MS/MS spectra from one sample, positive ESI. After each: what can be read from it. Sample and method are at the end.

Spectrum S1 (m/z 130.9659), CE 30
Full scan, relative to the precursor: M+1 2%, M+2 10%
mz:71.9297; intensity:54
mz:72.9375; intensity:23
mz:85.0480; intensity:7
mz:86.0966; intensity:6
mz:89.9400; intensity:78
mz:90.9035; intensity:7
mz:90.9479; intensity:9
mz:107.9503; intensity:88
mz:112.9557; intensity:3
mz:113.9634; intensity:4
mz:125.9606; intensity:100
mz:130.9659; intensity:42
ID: Reads as inorganic or metal-containing ion. Confidence 0.80. Retention time: 38 s.

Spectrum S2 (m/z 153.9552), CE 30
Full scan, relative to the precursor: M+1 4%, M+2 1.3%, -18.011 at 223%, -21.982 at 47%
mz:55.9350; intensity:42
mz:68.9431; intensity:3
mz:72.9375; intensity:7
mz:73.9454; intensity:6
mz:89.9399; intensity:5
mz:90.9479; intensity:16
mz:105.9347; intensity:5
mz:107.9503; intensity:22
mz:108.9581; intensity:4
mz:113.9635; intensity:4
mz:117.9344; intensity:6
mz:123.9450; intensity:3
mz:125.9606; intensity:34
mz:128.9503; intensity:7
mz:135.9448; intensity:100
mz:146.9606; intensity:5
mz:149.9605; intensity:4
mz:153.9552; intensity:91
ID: Reads as iron adduct ion (FeC2H5NO2Na+). Confidence 0.97. Retention time: 41 s.

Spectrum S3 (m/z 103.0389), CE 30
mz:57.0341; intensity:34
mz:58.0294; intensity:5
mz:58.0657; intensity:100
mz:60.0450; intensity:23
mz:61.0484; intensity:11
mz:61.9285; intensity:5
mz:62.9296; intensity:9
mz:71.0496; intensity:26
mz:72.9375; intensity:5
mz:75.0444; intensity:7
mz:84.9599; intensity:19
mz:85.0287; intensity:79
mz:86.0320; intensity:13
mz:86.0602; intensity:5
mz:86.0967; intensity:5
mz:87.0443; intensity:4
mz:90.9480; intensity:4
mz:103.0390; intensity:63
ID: Ion formula probably C4H7O3+. The spectrum may be mixed. Retention time: 42 s.

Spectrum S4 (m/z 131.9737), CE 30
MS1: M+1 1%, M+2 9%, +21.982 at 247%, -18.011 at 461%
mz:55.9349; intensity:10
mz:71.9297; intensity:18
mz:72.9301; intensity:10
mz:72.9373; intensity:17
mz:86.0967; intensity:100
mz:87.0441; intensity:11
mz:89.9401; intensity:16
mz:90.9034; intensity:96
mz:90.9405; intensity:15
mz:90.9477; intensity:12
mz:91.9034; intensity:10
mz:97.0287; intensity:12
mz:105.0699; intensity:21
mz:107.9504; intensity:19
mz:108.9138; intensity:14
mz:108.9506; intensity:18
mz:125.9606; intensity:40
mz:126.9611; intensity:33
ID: Reads as inorganic or metal-containing ion. Confidence 0.80. Retention time: 42 s.

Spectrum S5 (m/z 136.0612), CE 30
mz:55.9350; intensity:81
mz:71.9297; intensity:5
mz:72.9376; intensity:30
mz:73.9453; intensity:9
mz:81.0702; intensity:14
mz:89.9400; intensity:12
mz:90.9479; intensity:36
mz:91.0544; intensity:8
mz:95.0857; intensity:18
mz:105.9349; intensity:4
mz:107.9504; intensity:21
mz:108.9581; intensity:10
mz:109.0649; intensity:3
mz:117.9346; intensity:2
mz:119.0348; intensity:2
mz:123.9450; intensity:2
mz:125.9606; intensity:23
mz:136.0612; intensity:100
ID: Reads as inorganic or metal-containing ion. Confidence 0.80. The spectrum may be mixed. Retention time: 42 s.

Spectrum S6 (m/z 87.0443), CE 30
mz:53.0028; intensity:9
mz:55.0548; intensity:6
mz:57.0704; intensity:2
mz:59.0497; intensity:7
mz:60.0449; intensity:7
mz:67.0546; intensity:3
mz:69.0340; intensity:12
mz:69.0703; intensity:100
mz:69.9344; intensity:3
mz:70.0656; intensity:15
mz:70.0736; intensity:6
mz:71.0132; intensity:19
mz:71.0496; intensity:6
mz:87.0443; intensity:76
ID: Small ions: 71.0132 C3H3O2+. The spectrum may be mixed. Retention time: 43 s.

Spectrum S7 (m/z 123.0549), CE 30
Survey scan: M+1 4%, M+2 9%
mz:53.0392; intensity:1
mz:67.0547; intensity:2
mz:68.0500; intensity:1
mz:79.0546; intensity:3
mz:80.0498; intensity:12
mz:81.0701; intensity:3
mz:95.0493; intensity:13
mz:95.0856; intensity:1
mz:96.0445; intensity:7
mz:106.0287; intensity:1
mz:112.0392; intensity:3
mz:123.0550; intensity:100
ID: Ion formula C6H7N2O+; adduct and structure open. Retention time: 46 s.

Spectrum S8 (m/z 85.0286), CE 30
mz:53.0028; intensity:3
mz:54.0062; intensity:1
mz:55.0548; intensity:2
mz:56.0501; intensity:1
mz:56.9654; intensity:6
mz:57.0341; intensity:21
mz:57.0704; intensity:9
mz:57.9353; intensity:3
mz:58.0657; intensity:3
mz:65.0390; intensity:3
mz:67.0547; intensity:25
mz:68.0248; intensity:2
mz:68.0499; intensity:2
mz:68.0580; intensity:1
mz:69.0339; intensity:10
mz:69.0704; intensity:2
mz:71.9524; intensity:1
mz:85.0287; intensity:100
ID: Losses from the precursor: CO to 57.0341. The spectrum may be mixed. Retention time: 47 s.

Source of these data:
Sample origin: Homo sapiens
Run details: material: colorectal cancer cells; treatment: nicotinamide 10 mM for 6 h, then pyruvate deprivation; strain: RKO; method: positive mode, HSS T3 reversed phase; time: 72 h pyruvate deprivation; chromatography: Reversed phase; ACQUITY UPLC HSS T3 (100 x 2.1mm,1.8um)
Dataset: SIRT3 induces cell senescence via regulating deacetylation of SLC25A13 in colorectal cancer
